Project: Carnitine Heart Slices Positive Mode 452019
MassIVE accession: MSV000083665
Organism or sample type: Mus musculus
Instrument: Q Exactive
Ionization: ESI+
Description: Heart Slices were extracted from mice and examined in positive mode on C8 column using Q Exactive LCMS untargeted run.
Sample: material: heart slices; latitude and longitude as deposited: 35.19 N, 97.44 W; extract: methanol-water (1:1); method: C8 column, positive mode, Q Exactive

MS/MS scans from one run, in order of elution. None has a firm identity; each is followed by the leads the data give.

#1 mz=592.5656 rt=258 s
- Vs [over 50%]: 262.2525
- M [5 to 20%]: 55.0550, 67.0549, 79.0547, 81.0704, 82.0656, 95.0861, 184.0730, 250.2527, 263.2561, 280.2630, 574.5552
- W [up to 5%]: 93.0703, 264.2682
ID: A weak lead: Cer 38:2;O2, C38H73NO3, [M+H]+. Confidence 0.61.
Peaks: 55.0550 C4H7+; 67.0549 C5H7+; 79.0547 C6H7+; 81.0704 C6H9+; 82.0656 C5H8N+; 93.0703 C7H9+; 95.0861 C7H11+; 250.2527 C17H32N+; 262.2525 C18H32N+; 264.2682 C18H34N+; 280.2630 C18H34NO+; 574.5552 C38H72NO2+ (loss of H2O)

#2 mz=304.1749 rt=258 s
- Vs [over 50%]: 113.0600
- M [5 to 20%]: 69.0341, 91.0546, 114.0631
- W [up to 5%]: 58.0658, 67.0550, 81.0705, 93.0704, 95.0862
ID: [M+NH4]+ of C14H22O6, probably C=C(C)C(=O)OCCOCCOCCOC(=O)C(=C)C. Likely class: Carboxylic acids and derivatives. Confidence 0.74.
Peaks: 69.0341 C4H5O+; 91.0546 C7H7+; 113.0600 C6H9O2+
Structure candidates for C14H22O6 [M+NH4]+, most likely first: C=C(C)C(=O)OCCOCCOCCOC(=O)C(=C)C (0.74); something else (0.26)

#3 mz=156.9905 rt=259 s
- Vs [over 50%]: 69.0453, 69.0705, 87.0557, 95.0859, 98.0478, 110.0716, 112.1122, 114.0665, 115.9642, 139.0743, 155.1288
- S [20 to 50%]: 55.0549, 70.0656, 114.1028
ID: Unassigned.

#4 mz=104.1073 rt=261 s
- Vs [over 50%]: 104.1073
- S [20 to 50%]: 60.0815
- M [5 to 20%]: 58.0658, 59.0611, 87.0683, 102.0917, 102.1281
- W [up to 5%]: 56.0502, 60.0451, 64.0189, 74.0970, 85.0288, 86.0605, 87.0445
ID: Ion formula probably C5H14NO+.

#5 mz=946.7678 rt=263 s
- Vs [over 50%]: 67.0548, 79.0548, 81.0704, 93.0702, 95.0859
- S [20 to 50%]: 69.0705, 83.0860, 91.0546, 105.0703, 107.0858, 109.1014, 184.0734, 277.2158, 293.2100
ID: By mass alone: 109.1014 C8H13+, 107.0858 C8H11+, 105.0703 C8H9+, 95.0859 C7H11+, 93.0702 C7H9+, 91.0546 C7H7+, 83.0860 C6H11+, 81.0704 C6H9+, 79.0548 C6H7+, 69.0705 C5H9+, 67.0548 C5H7+. Commonly read as 91.0546 (benzyl or tropylium), though other structures fit.

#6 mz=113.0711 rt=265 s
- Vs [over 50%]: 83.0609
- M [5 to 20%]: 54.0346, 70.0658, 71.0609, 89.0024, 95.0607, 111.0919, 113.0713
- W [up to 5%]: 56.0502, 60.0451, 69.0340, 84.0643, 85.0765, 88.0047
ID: C5H9N2O+; most likely C5H8N2O as [M+H]+. No structure assigned. Confidence 0.74.
Peaks: 54.0346 C3H4N+ (loss of C2H5NO); 60.0451 C2H6NO+ (loss of C3H3N); 70.0658 C4H8N+ (loss of HNCO); 71.0609 C3H7N2+ (loss of C2H2O); 83.0609 C4H7N2+ (loss of CH2O); 95.0607 C5H7N2+ (loss of H2O); 113.0713 precursor
Structure candidates for C5H8N2O [M+H]+, most likely first: 2H-pyrimidin-1-ylmethanol, OCN1C=CC=NC1 (0.05); 3-(2-oxoethylamino)propanenitrile, N#CCCNCC=O (0.05); something else (0.90)

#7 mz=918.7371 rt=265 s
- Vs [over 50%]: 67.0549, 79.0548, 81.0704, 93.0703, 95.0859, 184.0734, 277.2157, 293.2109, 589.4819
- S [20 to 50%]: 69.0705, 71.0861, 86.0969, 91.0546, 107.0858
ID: By mass alone: 107.0858 C8H11+, 95.0859 C7H11+, 93.0703 C7H9+, 91.0546 C7H7+, 86.0969 C5H12N+, 81.0704 C6H9+, 79.0548 C6H7+, 71.0861 C5H11+, 69.0705 C5H9+, 67.0549 C5H7+. Commonly read as 91.0546 (benzyl or tropylium), though other structures fit.

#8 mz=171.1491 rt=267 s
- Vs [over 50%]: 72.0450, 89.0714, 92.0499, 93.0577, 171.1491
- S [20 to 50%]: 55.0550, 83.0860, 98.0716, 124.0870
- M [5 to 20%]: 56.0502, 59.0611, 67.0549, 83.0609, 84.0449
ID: C9H19N2O+; most likely C9H18N2O as [M+H]+. No structure assigned. Confidence 0.87.
Peaks: 55.0550 C4H7+; 56.0502 C3H6N+; 59.0611 C2H7N2+; 67.0549 C5H7+; 72.0450 C3H6NO+ (loss of C6H13N); 83.0609 C4H7N2+ (loss of C5H12O); 83.0860 C6H11+ (loss of C3H8N2O); 84.0449 C4H6NO+ (loss of C5H13N); 89.0714 C3H9N2O+ (loss of C6H10); 92.0499 C6H6N+ (loss of C3H13NO); 93.0577 C6H7N+•; 171.1491 precursor
Structure candidates for C9H18N2O [M+H]+, most likely first: 3-Cyclohexyl-1,1-dimethylurea, CN(C)C(=O)NC1CCCCC1 (0.35); something else (0.65)
